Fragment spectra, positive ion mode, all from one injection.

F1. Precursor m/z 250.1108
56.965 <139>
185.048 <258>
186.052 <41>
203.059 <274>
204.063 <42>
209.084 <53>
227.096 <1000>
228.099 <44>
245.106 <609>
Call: Reads as calcium adduct ion (CaC12H20NO2+). (p = 0.66). Eluted at 338 s.

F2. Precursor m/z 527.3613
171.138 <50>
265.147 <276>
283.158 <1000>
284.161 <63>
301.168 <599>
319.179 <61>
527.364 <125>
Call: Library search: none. Tentative formulas, best first: C26H57O6P2+ (score 0.12, explains 89%). Eluted at 338 s.

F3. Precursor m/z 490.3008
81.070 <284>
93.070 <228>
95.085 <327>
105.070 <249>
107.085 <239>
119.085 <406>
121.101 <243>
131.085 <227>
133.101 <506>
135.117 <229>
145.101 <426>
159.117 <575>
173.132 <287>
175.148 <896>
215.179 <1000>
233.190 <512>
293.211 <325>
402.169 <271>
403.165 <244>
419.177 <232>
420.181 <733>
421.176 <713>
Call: Likely formula C24H40O9 ([M+NH4]+, ion C24H44NO9+). A better scan would help confirm this. (p = 0.89). Eluted at 339 s.
Peaks:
- 293.211 = C18H29O3+ loss of C6H15NO6
- 233.190 = C16H25O+
- 215.179 = C16H23+
- 175.148 = C13H19+
- 173.132 = C13H17+
- 159.117 = C12H15+
- 145.101 = C11H13+
- 135.117 = C10H15+
- 131.085 = C10H11+
- 121.101 = C9H13+
- 119.085 = C9H11+
- 107.085 = C8H11+
- 105.070 = C8H9+
- 95.085 = C7H11+
- 93.070 = C7H9+
- 81.070 = C6H9+

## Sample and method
Species: Homo sapiens
Instrument: Q Exactive
Study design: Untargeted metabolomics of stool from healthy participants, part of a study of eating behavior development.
Clinical group: healthy
Method: C18 RP-UHPLC, Q Exactive, positive mode
Material: stool
Extract: ethanol-water (9:1)
Dataset: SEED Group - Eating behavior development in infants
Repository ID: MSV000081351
